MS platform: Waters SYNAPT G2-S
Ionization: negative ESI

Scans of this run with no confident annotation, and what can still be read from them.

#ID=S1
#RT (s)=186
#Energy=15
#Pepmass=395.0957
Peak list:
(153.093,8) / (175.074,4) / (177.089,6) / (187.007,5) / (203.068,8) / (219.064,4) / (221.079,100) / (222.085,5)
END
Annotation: Tentative composition C16H20NaO10-. Another ion of the same compound would help confirm this. (p = 0.79).
Peak assignments: m/z 153.093 C9H13O2-; m/z 175.074 C9H12NaO2-; m/z 177.089 C9H14NaO2-; m/z 203.068 C10H12NaO3-; m/z 219.064 C10H12NaO4-; m/z 221.079 C10H14NaO4-

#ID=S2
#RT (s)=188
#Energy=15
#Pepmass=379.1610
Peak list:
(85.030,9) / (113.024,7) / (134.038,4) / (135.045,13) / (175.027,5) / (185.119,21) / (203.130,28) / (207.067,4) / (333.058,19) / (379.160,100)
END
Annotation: Tentative composition C16H27O10-. (p = 0.68).
Peak assignments: m/z 85.030 C4H5O2-; m/z 113.024 C5H5O3-; m/z 135.045 C8H7O2-; m/z 185.119 C10H17O3-; m/z 203.130 C10H19O4-; m/z 207.067 C11H11O4-; m/z 379.160 C16H27O10- precursor

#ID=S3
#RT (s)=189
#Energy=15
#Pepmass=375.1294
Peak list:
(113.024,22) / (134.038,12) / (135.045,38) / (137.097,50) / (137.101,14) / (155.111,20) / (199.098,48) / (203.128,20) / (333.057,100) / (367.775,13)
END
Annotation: Tentative composition C16H23O10-. (p = 0.84).
Peak assignments: m/z 113.024 C5H5O3-; m/z 135.045 C8H7O2-; m/z 137.097 C9H13O-; m/z 199.098 C10H15O4-; m/z 203.128 C10H19O4-

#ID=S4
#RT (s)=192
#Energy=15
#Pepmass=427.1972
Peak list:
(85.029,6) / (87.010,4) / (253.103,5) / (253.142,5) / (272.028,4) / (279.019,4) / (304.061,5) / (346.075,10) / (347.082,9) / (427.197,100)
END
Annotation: Tentative composition C21H31O9-. This scan alone may not settle the call.

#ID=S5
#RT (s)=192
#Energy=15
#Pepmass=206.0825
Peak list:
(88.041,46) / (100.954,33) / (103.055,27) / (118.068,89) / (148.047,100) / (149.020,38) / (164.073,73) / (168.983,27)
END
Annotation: Tentative composition C11H12NO3-. (p = 0.69).
Peak assignments: m/z 88.041 C3H6NO2-; m/z 103.055 C8H7-; m/z 118.068 C8H8N- (loss of C3H4O3); m/z 164.073 C9H10NO2- (loss of C2H2O)

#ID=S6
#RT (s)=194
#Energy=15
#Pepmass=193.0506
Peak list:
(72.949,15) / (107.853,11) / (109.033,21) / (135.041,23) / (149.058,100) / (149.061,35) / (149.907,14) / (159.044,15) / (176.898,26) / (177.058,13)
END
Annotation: Tentative composition C10H9O4-.

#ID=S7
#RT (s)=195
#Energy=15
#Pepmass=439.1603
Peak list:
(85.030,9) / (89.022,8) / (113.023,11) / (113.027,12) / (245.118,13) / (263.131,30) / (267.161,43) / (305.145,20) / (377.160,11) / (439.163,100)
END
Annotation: Tentative composition C21H27O10-. This scan alone may not settle the call. (p = 0.85).
Peak assignments: m/z 85.030 C4H5O2-; m/z 113.023 C5H5O3-; m/z 245.118 C15H17O3-; m/z 263.131 C15H19O4-; m/z 267.161 C15H23O4-; m/z 377.160 C20H25O7- (loss of CH2O3); m/z 439.163 C21H27O10- precursor

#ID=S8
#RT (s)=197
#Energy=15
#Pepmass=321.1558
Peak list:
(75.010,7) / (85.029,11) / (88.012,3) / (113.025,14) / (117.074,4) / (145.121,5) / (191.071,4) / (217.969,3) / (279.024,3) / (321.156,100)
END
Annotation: Tentative composition C14H25O8-.

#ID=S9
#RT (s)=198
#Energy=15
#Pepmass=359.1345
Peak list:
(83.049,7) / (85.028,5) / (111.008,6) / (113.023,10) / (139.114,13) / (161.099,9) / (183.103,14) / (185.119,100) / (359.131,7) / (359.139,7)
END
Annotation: Tentative composition C16H23O9-. (p = 0.63).
Peak assignments: m/z 83.049 C5H7O-; m/z 111.008 C5H3O3-; m/z 113.023 C5H5O3-; m/z 139.114 C9H15O-; m/z 161.099 C11H13O-; m/z 183.103 C10H15O3-; m/z 185.119 C10H17O3-; m/z 359.131 C16H23O9- precursor; m/z 359.139 C16H23O9- precursor

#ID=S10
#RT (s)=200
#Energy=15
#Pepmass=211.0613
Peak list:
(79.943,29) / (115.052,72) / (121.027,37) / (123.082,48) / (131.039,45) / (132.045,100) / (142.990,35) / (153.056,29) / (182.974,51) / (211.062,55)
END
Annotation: Tentative composition C10H11O5-. This scan alone may not settle the call. Much of the strong signal is not assigned to this ion.

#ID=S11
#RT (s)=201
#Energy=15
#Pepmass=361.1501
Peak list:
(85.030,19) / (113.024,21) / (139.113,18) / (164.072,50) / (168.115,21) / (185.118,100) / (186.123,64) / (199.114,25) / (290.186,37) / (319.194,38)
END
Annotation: Tentative composition C16H25O9-. Much of the strong signal is not assigned to this ion.

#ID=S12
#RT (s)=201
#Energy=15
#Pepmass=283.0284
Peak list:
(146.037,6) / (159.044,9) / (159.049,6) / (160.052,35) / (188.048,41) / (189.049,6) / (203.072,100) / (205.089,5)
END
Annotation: Tentative composition C12H11O6S-. This scan alone may not settle the call. (p = 0.78).
Peak assignments: m/z 159.044 C10H7O2-; m/z 203.072 C12H11O3- (loss of SO3)

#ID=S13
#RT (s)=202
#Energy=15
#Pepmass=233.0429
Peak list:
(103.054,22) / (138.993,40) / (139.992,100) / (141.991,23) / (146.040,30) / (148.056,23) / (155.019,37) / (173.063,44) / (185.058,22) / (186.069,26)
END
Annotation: Tentative composition C10H10NaO5-. Another ion of the same compound would help confirm this. Much of the strong signal is not assigned to this ion.

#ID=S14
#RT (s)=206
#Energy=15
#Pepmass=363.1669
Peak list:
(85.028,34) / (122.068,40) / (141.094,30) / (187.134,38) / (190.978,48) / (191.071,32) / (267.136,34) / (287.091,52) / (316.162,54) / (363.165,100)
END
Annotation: Ion formula C16H27O9-; adduct and structure open. This scan alone may not settle the call. Much of the strong signal is not assigned to this ion.

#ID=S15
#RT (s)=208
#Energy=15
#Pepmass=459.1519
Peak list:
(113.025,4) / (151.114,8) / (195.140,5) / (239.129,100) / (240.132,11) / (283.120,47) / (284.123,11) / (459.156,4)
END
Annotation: Tentative composition C20H27O12-. This scan alone may not settle the call. (p = 0.76).
Peak assignments: m/z 113.025 C5H5O3-; m/z 195.140 C12H19O2-; m/z 239.129 C13H19O4-; m/z 283.120 C14H19O6-; m/z 459.156 C20H27O12- precursor

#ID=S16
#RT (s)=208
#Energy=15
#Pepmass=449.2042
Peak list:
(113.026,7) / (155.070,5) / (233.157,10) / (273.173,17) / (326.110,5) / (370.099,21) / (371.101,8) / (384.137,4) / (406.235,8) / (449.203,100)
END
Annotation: Mass differences fit C6H8O6 to 273.173. No confident formula. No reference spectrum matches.

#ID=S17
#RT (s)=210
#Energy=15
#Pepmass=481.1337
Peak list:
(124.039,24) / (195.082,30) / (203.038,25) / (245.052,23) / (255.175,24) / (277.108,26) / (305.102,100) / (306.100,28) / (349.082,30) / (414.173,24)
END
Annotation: Tentative composition C20H26NaO12-. Another ion of the same compound would help confirm this. (p = 0.76).
Peak assignments: m/z 195.082 C14H11O-; m/z 245.052 C6H13O10-; m/z 305.102 C14H18NaO6-

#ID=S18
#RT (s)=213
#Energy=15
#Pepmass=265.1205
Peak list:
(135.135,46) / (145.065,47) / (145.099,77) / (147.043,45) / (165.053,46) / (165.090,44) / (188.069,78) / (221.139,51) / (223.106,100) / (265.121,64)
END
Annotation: Ion formula C13H17N2O4-; adduct and structure open. This scan alone may not settle the call. Much of the strong signal is not assigned to this ion.

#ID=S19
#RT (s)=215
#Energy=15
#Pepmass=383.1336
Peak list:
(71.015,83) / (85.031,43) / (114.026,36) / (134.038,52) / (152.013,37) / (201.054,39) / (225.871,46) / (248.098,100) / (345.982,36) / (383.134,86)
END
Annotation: Tentative composition C16H24NaO9-. Another ion of the same compound would help confirm this.

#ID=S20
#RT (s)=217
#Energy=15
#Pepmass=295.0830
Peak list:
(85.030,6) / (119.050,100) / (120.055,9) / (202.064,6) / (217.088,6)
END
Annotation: Tentative composition C14H15O7-. (p = 0.60).
Peak assignments: m/z 85.030 C4H5O2-; m/z 119.050 C8H7O-; m/z 217.088 C13H13O3- (loss of CH2O4)

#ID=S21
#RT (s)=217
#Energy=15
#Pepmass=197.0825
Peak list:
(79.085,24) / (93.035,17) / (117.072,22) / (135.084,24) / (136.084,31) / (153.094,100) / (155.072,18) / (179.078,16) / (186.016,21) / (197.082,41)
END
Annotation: Likely formula C10H14O4 ([M-H]-, ion C10H13O4-). (p = 0.72).
Chance of each structure for C10H14O4 [M-H]-: 6-Hydroxyramulosin, CC1CC2CC(O)CC(O)=C2C(=O)O1, p=0.05; 7-Deoxyloganetic acid, CC1CCC2C(C(=O)O)=COC(O)C12, p=0.03; none of these, p=0.92
Peak assignments: m/z 93.035 C6H5O-; m/z 117.072 C9H9- (loss of CH4O4); m/z 153.094 C9H13O2- (loss of CO2); m/z 155.072 C8H11O3- (loss of C2H2O); m/z 197.082 C10H13O4- precursor

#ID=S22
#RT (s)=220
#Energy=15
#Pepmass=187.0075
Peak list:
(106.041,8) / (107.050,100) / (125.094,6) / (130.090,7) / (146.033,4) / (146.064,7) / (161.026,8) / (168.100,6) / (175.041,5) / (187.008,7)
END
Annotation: Likely p-Cresol sulfate, Cc1ccc(OS(=O)(=O)O)cc1 (C7H8O4S, [M-H]-). Likely class: Organic sulfuric acids and derivatives. This scan alone may not settle the call. (p = 0.78).
Chance of each structure for C7H8O4S [M-H]-: p-Cresol sulfate, Cc1ccc(OS(=O)(=O)O)cc1, p=0.78; none of these, p=0.22
Peak assignments: m/z 107.050 C7H7O- (loss of SO3); m/z 187.008 C7H7O4S- precursor

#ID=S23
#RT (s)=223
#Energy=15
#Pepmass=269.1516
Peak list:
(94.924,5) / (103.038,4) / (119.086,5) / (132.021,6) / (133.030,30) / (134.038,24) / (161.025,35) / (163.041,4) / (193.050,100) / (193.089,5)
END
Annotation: Ion formula C13H21N2O4-; adduct and structure open. This scan alone may not settle the call. Much of the strong signal is not assigned to this ion.

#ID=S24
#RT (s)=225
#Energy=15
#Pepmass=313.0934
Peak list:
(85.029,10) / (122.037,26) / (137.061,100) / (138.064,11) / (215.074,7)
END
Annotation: Tentative composition C14H17O8-. (p = 0.73).
Chance of each structure for C14H18O8 [M-H]-: CCc1ccc(OC2OC(C(=O)O)C(O)C(O)C2O)c(O)c1, p=0.11; none of these, p=0.89
Peak assignments: m/z 85.029 C4H5O2-; m/z 137.061 C8H9O2-

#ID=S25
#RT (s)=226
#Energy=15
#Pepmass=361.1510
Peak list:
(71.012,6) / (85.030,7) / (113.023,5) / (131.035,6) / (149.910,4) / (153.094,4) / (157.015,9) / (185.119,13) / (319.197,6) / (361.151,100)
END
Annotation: Tentative composition C16H25O9-.

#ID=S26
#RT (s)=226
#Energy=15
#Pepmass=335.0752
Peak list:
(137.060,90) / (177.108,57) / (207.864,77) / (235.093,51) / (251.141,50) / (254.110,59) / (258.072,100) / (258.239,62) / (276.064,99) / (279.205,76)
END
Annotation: Tentative composition C14H16NaO8-. Another ion of the same compound would help confirm this.

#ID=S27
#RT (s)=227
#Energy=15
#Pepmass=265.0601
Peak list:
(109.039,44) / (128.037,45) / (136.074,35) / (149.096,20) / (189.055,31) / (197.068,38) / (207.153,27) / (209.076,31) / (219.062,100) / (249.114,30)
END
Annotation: Ion formula C13H10N2NaO3-; adduct and structure open. Another ion of the same compound would help confirm this. Much of the strong signal is not assigned to this ion.

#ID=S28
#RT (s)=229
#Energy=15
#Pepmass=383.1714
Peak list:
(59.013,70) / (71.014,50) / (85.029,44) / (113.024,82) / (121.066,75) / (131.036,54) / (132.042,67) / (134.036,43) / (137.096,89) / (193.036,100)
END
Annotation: Tentative composition C19H27O8-. (p = 0.60).
Peak assignments: m/z 59.013 C2H3O2-; m/z 71.014 C3H3O2-; m/z 85.029 C4H5O2-; m/z 113.024 C5H5O3-; m/z 121.066 C8H9O-; m/z 131.036 C5H7O4-; m/z 137.096 C9H13O-; m/z 193.036 C6H9O7-

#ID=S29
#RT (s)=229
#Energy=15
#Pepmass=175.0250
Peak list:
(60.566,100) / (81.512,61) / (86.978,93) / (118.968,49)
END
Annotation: Tentative composition C6H7O6-. May be an in-source fragment. Much of the strong signal is not assigned to this ion.

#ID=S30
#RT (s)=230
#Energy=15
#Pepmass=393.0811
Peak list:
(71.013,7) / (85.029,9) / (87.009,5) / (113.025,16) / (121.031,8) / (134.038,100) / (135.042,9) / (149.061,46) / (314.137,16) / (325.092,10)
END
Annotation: Likely formula C15H18O8 ([M-H+HCOONa]-, ion C16H18NaO10-). Likely class: Organooxygen compounds. Another ion of the same compound would help confirm this. (p = 0.87).
Peak assignments: m/z 71.013 C3H3O2-; m/z 85.029 C4H5O2-; m/z 87.009 C3H3O3-; m/z 113.025 C5H5O3-; m/z 121.031 C7H5O2-; m/z 149.061 C9H9O2-

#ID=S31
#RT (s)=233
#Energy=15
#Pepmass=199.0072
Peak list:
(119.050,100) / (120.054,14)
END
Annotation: Likely formula C8H8O4S ([M-H]-, ion C8H7O4S-). (p = 0.80).
Chance of each structure for C8H8O4S [M-H]-: 4-vinylphenol sulfate, C=Cc1ccc(OS(=O)(=O)O)cc1, p=0.21; none of these, p=0.79
Peak assignments: m/z 119.050 C8H7O- (loss of SO3)

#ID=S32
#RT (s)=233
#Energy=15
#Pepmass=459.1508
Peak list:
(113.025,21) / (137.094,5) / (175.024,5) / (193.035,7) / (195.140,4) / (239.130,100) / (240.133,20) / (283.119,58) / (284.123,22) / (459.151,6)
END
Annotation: Tentative composition C20H27O12-. This scan alone may not settle the call. (p = 0.77).
Peak assignments: m/z 113.025 C5H5O3-; m/z 175.024 C6H7O6-; m/z 193.035 C6H9O7-; m/z 195.140 C12H19O2-; m/z 239.130 C13H19O4-; m/z 283.119 C14H19O6-; m/z 459.151 C20H27O12- precursor

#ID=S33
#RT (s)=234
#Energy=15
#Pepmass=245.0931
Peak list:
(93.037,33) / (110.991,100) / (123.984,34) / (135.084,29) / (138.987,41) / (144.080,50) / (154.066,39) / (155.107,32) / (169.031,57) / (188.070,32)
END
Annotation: Tentative composition C13H13N2O3-. This scan alone may not settle the call. Much of the strong signal is not assigned to this ion.

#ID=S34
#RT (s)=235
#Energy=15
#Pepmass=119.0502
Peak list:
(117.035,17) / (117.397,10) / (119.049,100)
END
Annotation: Tentative composition C8H7O-. May be an in-source fragment.
